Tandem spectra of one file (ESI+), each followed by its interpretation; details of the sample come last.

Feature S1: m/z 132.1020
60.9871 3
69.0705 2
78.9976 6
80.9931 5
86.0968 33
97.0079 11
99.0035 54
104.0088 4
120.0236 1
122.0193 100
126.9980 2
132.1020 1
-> Ion formula C6H14NO2+; adduct and structure open. Some main peaks are unassigned, so the spectrum may be mixed. Observed at 250 s.

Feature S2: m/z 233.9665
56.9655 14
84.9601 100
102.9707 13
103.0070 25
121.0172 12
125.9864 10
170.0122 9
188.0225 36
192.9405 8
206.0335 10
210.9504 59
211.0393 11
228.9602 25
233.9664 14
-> Likely calcium adduct ion: CaC9H6O3S+. Observed at 250 s.

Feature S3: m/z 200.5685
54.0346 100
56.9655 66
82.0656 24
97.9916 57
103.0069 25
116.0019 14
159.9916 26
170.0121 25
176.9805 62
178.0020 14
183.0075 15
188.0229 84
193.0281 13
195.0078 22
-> Unassigned. Observed at 251 s.

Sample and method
Acquired on: Q Exactive Plus
Preparation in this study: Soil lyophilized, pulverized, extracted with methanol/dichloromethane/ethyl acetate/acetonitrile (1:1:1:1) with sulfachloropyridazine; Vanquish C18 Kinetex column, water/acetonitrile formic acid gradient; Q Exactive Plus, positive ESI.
State: CA
Material: backyard soil
Method: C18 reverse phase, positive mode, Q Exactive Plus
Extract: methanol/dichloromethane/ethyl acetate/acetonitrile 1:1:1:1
Setting: city: Ladera Ranch
Dataset: Universtiy of Oklahoma USA soils 2019
Keywords: soil, citizen science
